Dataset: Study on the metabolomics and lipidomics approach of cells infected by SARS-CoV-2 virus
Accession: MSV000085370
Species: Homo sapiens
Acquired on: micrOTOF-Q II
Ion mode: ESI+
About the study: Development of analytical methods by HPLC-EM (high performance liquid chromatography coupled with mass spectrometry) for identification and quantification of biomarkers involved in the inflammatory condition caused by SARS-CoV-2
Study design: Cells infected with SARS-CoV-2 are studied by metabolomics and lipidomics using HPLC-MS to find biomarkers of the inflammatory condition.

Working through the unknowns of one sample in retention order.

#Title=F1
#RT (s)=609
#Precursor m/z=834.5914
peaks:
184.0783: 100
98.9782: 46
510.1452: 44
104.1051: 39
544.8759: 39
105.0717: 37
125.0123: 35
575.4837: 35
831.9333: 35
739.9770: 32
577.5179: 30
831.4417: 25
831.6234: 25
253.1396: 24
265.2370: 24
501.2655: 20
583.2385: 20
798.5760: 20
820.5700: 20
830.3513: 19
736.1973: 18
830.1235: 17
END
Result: Best ion formula, uncertain: C48H85NO8P+. This scan alone may not settle the call.

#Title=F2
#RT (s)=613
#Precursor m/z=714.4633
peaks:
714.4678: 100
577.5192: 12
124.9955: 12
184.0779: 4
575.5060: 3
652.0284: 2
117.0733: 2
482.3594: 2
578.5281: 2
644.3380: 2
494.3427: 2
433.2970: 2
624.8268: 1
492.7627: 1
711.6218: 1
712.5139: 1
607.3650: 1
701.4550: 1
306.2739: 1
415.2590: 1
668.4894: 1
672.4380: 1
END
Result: Likely the lipid PS 32:2 (C38H70NO10P, [M+H-H2O]+).
Assigned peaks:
- 415.2590 = C22H40O5P+
- 482.3594 = C24H53NO6P+
- 494.3427 = C28H48NO6+
- 577.5192 = C37H69O4+
- 701.4550 = C37H68NO9P+•
- 714.4678 = C38H69NO9P+ (precursor)

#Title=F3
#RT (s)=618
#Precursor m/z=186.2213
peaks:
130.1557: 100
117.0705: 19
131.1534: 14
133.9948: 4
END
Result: Best ion formula, uncertain: C12H28N+. This scan alone may not settle the call. Some main peaks are unassigned, so the spectrum may be mixed.

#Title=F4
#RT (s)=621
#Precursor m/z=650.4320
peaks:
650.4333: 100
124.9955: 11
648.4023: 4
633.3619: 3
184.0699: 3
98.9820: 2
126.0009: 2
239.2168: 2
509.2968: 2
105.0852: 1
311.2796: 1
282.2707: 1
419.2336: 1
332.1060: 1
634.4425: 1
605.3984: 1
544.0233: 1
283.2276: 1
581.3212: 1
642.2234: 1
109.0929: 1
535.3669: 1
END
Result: Best ion formula, uncertain: C33H65NO9P+.

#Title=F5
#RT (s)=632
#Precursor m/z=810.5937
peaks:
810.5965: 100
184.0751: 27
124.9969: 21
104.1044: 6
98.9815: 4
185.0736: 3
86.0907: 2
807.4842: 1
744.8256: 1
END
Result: Composition C46H85NO8P+; not identified further. This scan alone may not settle the call.

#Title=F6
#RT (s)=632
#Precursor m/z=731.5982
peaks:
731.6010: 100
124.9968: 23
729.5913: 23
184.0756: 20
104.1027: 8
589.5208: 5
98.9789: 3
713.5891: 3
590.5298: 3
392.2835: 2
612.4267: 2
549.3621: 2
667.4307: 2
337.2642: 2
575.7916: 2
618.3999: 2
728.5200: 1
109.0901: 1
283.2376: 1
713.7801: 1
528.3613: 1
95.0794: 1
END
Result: Best ion formula, uncertain: C41H84N2O6P+.
Assigned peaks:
- 124.9968 = C4HN2O3+
- 184.0756 = C12H10NO+
- 283.2376 = C16H31N2O2+
- 713.5891 = C41H82N2O5P+ (H2O lost)
- 731.6010 = C41H84N2O6P+ (precursor)

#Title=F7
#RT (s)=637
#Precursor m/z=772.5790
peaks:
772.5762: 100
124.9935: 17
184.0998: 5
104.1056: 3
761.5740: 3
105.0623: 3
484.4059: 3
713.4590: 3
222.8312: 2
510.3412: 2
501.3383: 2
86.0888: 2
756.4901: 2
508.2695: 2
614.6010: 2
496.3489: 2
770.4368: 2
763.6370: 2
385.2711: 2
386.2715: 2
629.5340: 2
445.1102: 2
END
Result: Best ion formula, uncertain: C43H83NO8P+.

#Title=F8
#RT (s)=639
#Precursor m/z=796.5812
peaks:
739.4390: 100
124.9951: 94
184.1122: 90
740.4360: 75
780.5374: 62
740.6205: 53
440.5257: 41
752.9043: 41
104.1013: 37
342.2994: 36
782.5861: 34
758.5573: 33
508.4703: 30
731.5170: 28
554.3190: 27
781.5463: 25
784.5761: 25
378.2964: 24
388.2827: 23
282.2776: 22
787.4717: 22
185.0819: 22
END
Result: Best ion formula, uncertain: C45H83NO8P+.

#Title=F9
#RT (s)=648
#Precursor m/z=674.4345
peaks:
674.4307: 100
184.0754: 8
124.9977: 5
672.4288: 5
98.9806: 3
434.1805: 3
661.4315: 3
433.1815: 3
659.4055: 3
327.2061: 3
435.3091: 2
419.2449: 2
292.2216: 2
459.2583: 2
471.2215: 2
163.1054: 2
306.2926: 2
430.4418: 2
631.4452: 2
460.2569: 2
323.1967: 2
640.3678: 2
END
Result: Likely the lipid PS 29:1 (C35H66NO10P, [M+H-H2O]+).

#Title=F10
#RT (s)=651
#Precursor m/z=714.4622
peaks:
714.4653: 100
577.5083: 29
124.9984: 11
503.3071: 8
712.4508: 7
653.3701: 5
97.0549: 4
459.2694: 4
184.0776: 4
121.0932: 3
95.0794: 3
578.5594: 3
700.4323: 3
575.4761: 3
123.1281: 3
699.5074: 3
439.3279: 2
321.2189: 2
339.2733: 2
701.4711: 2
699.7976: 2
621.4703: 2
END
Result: Best ion formula, uncertain: C38H69NO9P+. This scan alone may not settle the call.

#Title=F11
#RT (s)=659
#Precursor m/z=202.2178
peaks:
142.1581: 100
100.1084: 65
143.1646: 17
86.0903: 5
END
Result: Likely formula C12H27NO ([M+H]+, ion C12H28NO+).
Assigned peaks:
- 142.1581 = C9H20N+ (C3H8O lost)

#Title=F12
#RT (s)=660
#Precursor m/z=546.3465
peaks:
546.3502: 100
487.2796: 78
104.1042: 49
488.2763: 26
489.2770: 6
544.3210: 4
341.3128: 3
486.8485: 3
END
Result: Likely the lipid LPC 18:0 (C26H54NO7P, [M+Na]+). This scan alone may not settle the call.
Assigned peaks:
- 487.2796 = C23H45NaO7P+ (C3H9N lost)
- 546.3502 = C26H54NNaO7P+ (precursor)

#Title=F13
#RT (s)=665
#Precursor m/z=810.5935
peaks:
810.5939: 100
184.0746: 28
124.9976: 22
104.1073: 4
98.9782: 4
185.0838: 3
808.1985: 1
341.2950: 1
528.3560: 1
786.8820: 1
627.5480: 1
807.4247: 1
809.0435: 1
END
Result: Likely formula C46H84NO8P ([M+H]+, ion C46H85NO8P+). This scan alone may not settle the call.
Assigned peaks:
- 104.1073 = C5H14NO+
- 184.0746 = C12H10NO+
- 810.5939 = C46H85NO8P+ (precursor)

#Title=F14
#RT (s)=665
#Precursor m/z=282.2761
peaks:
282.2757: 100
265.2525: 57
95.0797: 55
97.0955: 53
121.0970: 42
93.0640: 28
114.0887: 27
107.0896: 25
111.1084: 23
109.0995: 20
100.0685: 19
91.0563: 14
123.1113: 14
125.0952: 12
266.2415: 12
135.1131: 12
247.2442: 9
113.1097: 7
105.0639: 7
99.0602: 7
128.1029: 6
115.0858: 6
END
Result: Composition C18H36NO+; not identified further. Some main peaks are unassigned, so the spectrum may be mixed.

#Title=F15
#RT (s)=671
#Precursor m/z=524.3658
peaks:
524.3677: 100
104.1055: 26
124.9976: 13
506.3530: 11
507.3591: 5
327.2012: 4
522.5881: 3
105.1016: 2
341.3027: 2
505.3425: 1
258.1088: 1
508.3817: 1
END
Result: Composition C26H55NO7P+; not identified further.
